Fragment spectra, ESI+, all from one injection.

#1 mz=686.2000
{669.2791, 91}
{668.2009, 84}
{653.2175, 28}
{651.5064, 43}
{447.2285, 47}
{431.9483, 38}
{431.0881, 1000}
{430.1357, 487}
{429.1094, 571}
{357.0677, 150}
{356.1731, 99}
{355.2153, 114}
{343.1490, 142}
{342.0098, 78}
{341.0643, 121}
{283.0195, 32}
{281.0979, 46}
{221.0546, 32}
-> Likely siloxane background ion. A better scan would help confirm this. Eluted at 155 s.

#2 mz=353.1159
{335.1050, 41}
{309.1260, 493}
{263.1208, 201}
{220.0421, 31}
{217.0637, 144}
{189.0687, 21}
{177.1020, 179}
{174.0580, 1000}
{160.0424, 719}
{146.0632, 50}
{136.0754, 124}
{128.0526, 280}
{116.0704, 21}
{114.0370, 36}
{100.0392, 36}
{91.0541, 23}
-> [M+H]+ of C16H20N2O5S; best candidate, uncertain: Benzylpenicilloic acid, CC1(C)SC(C(NC(=O)Cc2ccccc2)C(=O)O)NC1C(=O)O. Class: Carboxylic acids and derivatives. Eluted at 156 s.
Peaks:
  128.0526 = C6H10NS+
  136.0754 = C8H10NO+
  146.0632 = C6H12NOS+
  160.0424 = C6H10NO2S+ loss of C10H11NO3
  174.0580 = C7H12NO2S+ loss of C9H9NO3
  177.1020 = C10H13N2O+ loss of C6H8O4S
  217.0637 = C8H13N2O3S+ loss of C8H8O2
  263.1208 = C14H19N2OS+ loss of C2H2O4
  309.1260 = C15H21N2O3S+ loss of CO2
  335.1050 = C16H19N2O4S+ loss of H2O
Structure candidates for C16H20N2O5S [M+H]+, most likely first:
  Benzylpenicilloic acid, CC1(C)SC(C(NC(=O)Cc2ccccc2)C(=O)O)NC1C(=O)O, p=69%
  CC1(C)C(C(=O)O)N2C(=O)C(NC(=O)Cc3ccccc3)C2[SH]1O, p=7%
  something else, p=24%

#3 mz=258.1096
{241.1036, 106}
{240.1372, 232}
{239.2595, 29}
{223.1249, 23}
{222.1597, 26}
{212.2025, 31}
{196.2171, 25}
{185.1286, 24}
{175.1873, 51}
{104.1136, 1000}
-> Tentative composition C8H21NO6P+. A better scan would help confirm this. Some main peaks are unassigned, so the spectrum may be mixed. Eluted at 159 s.

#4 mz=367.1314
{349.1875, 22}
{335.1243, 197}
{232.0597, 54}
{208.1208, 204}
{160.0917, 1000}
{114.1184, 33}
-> [M+H]+ of C17H22N2O5S; best candidate, uncertain: COC(=O)C(NC(=O)Cc1ccccc1)C1NC(C(=O)O)C(C)(C)S1. A better scan would help confirm this. Eluted at 160 s.
Peaks:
  208.1208 = C11H16N2O2+•
  232.0597 = C12H10NO4+ loss of C5H13NOS
Structure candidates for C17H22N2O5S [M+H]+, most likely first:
  COC(=O)C(NC(=O)Cc1ccccc1)C1NC(C(=O)O)C(C)(C)S1, p=67%
  something else, p=33%

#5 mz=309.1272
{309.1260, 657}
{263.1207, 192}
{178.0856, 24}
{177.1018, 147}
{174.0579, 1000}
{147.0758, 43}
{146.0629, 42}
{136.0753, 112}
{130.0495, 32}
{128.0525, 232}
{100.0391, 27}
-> [M+H]+ of C15H20N2O3S, probably benzylpenilloic acid, CC1(C)SC(CNC(=O)Cc2ccccc2)NC1C(=O)O. Eluted at 160 s.
Peaks:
  128.0525 = C6H10NS+ loss of C9H11NO3
  136.0753 = C8H10NO+ loss of C7H11NO2S
  146.0629 = C6H12NOS+ loss of C9H9NO2
  147.0758 = C5H11N2O3+ loss of C10H10S
  174.0579 = C7H12NO2S+ loss of C8H9NO
  177.1018 = C10H13N2O+ loss of C5H8O2S
  263.1207 = C14H19N2OS+ loss of CH2O2
  309.1260 = C15H21N2O3S+ precursor
Structure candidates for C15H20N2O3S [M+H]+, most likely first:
  benzylpenilloic acid, CC1(C)SC(CNC(=O)Cc2ccccc2)NC1C(=O)O, p=78%
  something else, p=22%

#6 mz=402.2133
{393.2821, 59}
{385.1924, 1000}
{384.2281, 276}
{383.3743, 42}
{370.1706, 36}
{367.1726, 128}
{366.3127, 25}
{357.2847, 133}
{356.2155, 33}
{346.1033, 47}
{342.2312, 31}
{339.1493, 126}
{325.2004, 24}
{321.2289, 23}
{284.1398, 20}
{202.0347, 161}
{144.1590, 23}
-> Composition C19H32NO8+; not identified further. A better scan would help confirm this. Eluted at 162 s.

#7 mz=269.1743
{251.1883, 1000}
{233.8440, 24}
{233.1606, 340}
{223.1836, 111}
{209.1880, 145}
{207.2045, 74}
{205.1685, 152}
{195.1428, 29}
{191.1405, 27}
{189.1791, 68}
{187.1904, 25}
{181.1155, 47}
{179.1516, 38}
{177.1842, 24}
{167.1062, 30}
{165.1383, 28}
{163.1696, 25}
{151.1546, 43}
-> Composition C15H25O4+; not identified further. A better scan would help confirm this. Some main peaks are unassigned, so the spectrum may be mixed. Eluted at 165 s.

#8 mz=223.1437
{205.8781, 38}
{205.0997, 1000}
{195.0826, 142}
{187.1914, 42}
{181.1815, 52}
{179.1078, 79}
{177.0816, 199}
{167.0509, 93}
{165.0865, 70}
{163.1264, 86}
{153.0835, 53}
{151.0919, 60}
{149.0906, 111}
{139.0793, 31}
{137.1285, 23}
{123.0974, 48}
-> Tentative composition C12H19N2O2+. A better scan would help confirm this. Some main peaks are unassigned, so the spectrum may be mixed. Eluted at 166 s.

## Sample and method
Sample origin: Homo sapiens
Mass spectrometer: LTQ Orbitrap Velos
Preparation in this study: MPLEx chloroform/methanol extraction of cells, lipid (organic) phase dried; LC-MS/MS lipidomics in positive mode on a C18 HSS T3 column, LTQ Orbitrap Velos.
Sample metadata: material: primary lung fibroblasts; method: lipidomics LC-MS/MS, HSST3 column, positive mode; treatment: icMERS-CoV infection; time: 48 h
Data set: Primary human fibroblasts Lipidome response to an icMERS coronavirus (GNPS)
